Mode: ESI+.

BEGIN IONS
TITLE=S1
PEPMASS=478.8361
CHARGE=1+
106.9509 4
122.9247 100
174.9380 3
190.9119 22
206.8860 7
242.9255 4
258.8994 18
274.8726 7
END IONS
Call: Likely inorganic or metal-containing ion. Eluted at 107 s.

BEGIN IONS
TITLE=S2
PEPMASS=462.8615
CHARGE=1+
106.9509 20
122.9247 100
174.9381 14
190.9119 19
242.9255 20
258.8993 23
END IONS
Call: Likely inorganic or metal-containing ion. Eluted at 107 s.

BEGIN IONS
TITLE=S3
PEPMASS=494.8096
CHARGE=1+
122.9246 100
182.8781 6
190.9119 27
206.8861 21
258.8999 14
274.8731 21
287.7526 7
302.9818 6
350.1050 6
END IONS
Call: Likely inorganic or metal-containing ion. Eluted at 109 s.

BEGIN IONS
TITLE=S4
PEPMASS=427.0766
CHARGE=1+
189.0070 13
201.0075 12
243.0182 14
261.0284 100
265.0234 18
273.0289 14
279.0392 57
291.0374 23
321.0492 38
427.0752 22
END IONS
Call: Losses from the precursor: C6H10O5 to 265.0234. Ranked ion formulas (unconfirmed): C12H19N4O11S+ 0.14. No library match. Eluted at 111 s.

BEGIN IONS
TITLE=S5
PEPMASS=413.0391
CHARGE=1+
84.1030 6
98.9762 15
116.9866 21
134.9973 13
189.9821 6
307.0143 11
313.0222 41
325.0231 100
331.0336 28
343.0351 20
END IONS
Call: Likely metal adduct ion. Eluted at 143 s.

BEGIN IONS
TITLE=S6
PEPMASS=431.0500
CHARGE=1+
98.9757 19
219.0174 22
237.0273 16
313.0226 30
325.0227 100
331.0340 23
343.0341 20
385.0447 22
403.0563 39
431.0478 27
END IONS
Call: Likely metal adduct ion. Eluted at 146 s.

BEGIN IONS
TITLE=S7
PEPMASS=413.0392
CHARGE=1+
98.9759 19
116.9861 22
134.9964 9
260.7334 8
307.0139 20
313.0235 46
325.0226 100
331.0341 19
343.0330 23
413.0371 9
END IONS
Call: Likely metal adduct ion. Eluted at 146 s.

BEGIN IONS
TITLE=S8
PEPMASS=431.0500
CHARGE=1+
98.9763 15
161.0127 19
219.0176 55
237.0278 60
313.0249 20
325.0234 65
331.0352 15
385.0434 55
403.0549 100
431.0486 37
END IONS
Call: Likely metal adduct ion. Eluted at 147 s.

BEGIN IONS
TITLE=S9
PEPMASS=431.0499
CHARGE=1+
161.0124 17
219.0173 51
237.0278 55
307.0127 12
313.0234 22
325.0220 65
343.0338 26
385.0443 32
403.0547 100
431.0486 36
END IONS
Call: Likely metal adduct ion. Eluted at 148 s.

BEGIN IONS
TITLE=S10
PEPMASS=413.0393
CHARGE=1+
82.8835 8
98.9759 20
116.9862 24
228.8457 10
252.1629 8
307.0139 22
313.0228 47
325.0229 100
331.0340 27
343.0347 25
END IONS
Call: Likely metal adduct ion. Eluted at 155 s.

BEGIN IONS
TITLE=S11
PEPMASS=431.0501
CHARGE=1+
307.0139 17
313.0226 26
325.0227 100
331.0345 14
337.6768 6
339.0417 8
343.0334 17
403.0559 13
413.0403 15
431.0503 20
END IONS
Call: Losses from the precursor: H2O to 413.0403, CO to 403.0559. Formula: undetermined. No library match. Eluted at 156 s.

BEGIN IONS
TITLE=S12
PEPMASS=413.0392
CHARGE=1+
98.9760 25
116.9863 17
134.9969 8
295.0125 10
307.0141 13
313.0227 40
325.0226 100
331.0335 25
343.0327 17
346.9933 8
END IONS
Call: Likely metal adduct ion. Eluted at 158 s.

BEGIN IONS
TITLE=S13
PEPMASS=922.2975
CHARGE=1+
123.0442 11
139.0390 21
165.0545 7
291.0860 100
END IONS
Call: Tentatively Catechin 6-C-glucoside, OCC1OC(c2c(O)cc3c(c2O)CC(O)C(c2ccc(O)c(O)c2)O3)C(O)C(O)C1O or a related isomer (C21H24O11, [2M+NH4]+). This ion alone may not settle the call. Eluted at 212 s.
Annotated peaks: m/z 291.0860 C15H15O6+ | m/z 165.0545 C9H9O3+ | m/z 139.0390 C7H7O3+ | m/z 123.0442 C7H7O2+

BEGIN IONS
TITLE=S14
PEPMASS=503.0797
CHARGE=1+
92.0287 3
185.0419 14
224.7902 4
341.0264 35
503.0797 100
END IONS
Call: Tentatively Myricetin-3-O-galactoside, O=c1c(OC2OC(CO)C(O)C(O)C2O)c(-c2cc(O)c(O)c(O)c2)oc2cc(O)cc(O)c12 or a related isomer (C21H20O13, [M+Na]+). Eluted at 213 s.
Annotated peaks: m/z 503.0797 precursor | m/z 341.0264 C15H10NaO8+ (C6H10O5 lost) | m/z 185.0419 C6H10NaO5+
Ranked candidates for C21H20O13 [M+Na]+: Myricetin-3-O-galactoside, O=c1c(OC2OC(CO)C(O)C(O)C2O)c(-c2cc(O)c(O)c(O)c2)oc2cc(O)cc(O)c12: 0.41 | something else: 0.59

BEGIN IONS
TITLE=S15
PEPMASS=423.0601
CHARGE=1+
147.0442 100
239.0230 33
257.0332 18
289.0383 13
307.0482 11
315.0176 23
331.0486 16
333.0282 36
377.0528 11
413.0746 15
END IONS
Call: Reads as calcium adduct ion (CaC17H19O10+). Eluted at 216 s.

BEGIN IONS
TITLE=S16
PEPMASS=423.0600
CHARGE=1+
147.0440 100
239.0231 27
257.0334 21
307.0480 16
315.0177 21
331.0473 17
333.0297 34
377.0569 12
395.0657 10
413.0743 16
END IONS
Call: Reads as calcium adduct ion (CaC17H19O10+). Eluted at 217 s.

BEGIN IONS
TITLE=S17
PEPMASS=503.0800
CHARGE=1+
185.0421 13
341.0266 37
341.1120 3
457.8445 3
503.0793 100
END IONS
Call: Tentatively Myricetin-3-O-galactoside, O=c1c(OC2OC(CO)C(O)C(O)C2O)c(-c2cc(O)c(O)c(O)c2)oc2cc(O)cc(O)c12 or a related isomer (C21H20O13, [M+Na]+). Eluted at 217 s.
Annotated peaks: m/z 503.0793 precursor | m/z 341.0266 C15H10NaO8+ (C6H10O5 lost) | m/z 185.0421 C6H10NaO5+
Ranked candidates for C21H20O13 [M+Na]+: Myricetin-3-O-galactoside, O=c1c(OC2OC(CO)C(O)C(O)C2O)c(-c2cc(O)c(O)c(O)c2)oc2cc(O)cc(O)c12: 0.47 | something else: 0.53

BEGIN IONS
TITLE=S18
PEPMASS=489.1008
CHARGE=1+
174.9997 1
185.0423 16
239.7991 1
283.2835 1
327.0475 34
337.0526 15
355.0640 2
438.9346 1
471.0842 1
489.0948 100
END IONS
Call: Losses from the precursor: C6H10O5 to 327.0475. Ranked ion formulas (unconfirmed): C21H22NaO12+ 0.67; C27H21O7S+ 0.14. The first would be C21H22O12 as [M+Na]+. Under C21H22NaO12+: fragments: 355.0640 C13H16NaO10+, 337.0526 C13H14NaO9+, 327.0475 C15H12NaO7+, 185.0423 C6H10NaO5+. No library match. Eluted at 219 s.

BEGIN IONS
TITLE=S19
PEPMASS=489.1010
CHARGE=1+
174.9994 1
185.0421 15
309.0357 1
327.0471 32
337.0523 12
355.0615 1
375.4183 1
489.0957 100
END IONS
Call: Ranked ion formulas (unconfirmed): C15H25N2O14S+ 0.15. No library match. Eluted at 220 s.

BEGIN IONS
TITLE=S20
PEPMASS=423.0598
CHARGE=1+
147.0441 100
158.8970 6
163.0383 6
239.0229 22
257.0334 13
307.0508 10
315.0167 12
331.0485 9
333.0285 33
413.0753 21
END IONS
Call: Reads as calcium adduct ion (CaC17H19O10+). Eluted at 221 s.

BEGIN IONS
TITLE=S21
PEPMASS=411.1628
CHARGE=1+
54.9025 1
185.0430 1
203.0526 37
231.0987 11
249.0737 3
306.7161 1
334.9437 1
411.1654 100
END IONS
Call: Composition C18H28NaO9+; not identified further. A better scan would help confirm this. Eluted at 223 s.
Annotated peaks: m/z 411.1654 precursor | m/z 249.0737 C11H14NaO5+ (C7H14O4 lost) | m/z 231.0987 C12H16NaO3+ (C6H12O6 lost) | m/z 203.0526 C6H12NaO6+ | m/z 185.0430 C6H10NaO5+

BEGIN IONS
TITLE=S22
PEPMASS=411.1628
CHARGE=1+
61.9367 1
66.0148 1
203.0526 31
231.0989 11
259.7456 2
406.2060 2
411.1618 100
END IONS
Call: Best ion formula, uncertain: C18H28NaO9+. Eluted at 224 s.
Annotated peaks: m/z 411.1618 precursor | m/z 231.0989 C12H16NaO3+ (C6H12O6 lost) | m/z 203.0526 C6H12NaO6+

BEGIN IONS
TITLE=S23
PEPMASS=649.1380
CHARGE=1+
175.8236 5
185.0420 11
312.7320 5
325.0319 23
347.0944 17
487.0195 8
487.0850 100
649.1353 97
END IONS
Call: Tentatively q-Gal-glu, O=c1c(OC2OC(CO)C(O)C(O)C2O)c(-c2ccc(O)c(O)c2)oc2cc(OC3OC(CO)C(O)C(O)C3O)cc(O)c12 or a related isomer (C27H30O17, [M+Na]+). Likely class: Flavonoids. Eluted at 227 s.
Annotated peaks: m/z 649.1353 precursor | m/z 487.0850 C21H20NaO12+ (C6H10O5 lost) | m/z 347.0944 C12H20NaO10+ | m/z 325.0319 C15H10NaO7+ | m/z 185.0420 C6H10NaO5+
Ranked candidates for C27H30O17 [M+Na]+: q-Gal-glu, O=c1c(OC2OC(CO)C(O)C(O)C2O)c(-c2ccc(O)c(O)c2)oc2cc(OC3OC(CO)C(O)C(O)C3O)cc(O)c12: 0.10 | something else: 0.90

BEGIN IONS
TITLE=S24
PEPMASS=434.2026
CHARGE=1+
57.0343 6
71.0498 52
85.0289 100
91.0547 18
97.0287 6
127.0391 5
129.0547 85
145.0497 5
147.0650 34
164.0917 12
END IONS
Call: Tentatively CC1OC(OC2C(OCc3ccccc3)OC(CO)C(O)C2O)C(O)C(O)C1O or a related isomer (C19H28O10, [M+NH4]+). Likely class: Organooxygen compounds. Eluted at 231 s.
Annotated peaks: m/z 164.0917 C6H14NO4+ | m/z 147.0650 C6H11O4+ | m/z 145.0497 C6H9O4+ | m/z 129.0547 C6H9O3+ | m/z 127.0391 C6H7O3+ | m/z 97.0287 C5H5O2+ | m/z 91.0547 C7H7+ | m/z 85.0289 C4H5O2+ | m/z 71.0498 C4H7O+ | m/z 57.0343 C3H5O+
Ranked candidates for C19H28O10 [M+NH4]+: hydrangeifolin I, CC1OC(OCC2OC(OCc3ccccc3)C(O)C(O)C2O)C(O)C(O)C1O: 0.15 | CC1OC(OC2C(OCc3ccccc3)OC(CO)C(O)C2O)C(O)C(O)C1O: 0.12 | something else: 0.73

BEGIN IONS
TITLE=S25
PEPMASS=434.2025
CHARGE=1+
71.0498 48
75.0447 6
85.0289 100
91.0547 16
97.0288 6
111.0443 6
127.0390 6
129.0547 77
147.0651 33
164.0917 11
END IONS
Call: Tentatively CC1OC(OC2C(OCc3ccccc3)OC(CO)C(O)C2O)C(O)C(O)C1O or a related isomer (C19H28O10, [M+NH4]+). Eluted at 232 s.
Annotated peaks: m/z 164.0917 C6H14NO4+ | m/z 147.0651 C6H11O4+ | m/z 129.0547 C6H9O3+ | m/z 127.0390 C6H7O3+ | m/z 111.0443 C6H7O2+ | m/z 97.0288 C5H5O2+ | m/z 91.0547 C7H7+ | m/z 85.0289 C4H5O2+ | m/z 75.0447 C3H7O2+ | m/z 71.0498 C4H7O+
Ranked candidates for C19H28O10 [M+NH4]+: hydrangeifolin I, CC1OC(OCC2OC(OCc3ccccc3)C(O)C(O)C2O)C(O)C(O)C1O: 0.15 | CC1OC(OC2C(OCc3ccccc3)OC(CO)C(O)C2O)C(O)C(O)C1O: 0.12 | something else: 0.73

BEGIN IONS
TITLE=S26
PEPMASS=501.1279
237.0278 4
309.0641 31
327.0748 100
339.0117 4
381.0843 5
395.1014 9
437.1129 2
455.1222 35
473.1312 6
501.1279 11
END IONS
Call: Losses from the precursor: CH2O2 to 455.1222. Ranked ion formulas (unconfirmed): C20H26N2O11P+ 0.09. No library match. Eluted at 234 s.

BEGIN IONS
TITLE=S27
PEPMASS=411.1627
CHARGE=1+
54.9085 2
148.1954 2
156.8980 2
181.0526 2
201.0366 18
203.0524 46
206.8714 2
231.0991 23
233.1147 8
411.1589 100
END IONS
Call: Losses from the precursor: C6H12O6 to 231.0991. Formula: undetermined. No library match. Eluted at 234 s.

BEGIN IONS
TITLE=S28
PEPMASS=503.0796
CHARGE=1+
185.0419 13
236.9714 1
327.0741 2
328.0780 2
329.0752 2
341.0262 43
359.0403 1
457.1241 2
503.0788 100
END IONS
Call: Composition C21H20NaO13+; not identified further. Eluted at 234 s.

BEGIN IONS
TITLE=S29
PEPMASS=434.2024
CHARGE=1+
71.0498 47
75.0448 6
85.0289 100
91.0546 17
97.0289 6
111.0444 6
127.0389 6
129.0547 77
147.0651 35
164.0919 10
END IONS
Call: Tentatively CC1OC(OC2C(OCc3ccccc3)OC(CO)C(O)C2O)C(O)C(O)C1O or a related isomer (C19H28O10, [M+NH4]+). Eluted at 235 s.
Annotated peaks: m/z 164.0919 C6H14NO4+ | m/z 147.0651 C6H11O4+ | m/z 129.0547 C6H9O3+ | m/z 127.0389 C6H7O3+ | m/z 111.0444 C6H7O2+ | m/z 97.0289 C5H5O2+ | m/z 91.0546 C7H7+ | m/z 85.0289 C4H5O2+ | m/z 75.0448 C3H7O2+ | m/z 71.0498 C4H7O+
Ranked candidates for C19H28O10 [M+NH4]+: hydrangeifolin I, CC1OC(OCC2OC(OCc3ccccc3)C(O)C(O)C2O)C(O)C(O)C1O: 0.15 | CC1OC(OC2C(OCc3ccccc3)OC(CO)C(O)C2O)C(O)C(O)C1O: 0.12 | something else: 0.73

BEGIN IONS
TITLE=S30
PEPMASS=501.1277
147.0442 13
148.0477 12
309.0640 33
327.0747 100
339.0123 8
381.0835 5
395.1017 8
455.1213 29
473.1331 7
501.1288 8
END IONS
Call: Ranked ion formulas (unconfirmed): C25H22N2NaO8+ 0.12. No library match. Eluted at 235 s.

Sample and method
Source: Saxifraga stolonifera
Mass spectrometer: Orbitrap Fusion
Material: leaf
Setting: botanical garden, adult live plants
Study: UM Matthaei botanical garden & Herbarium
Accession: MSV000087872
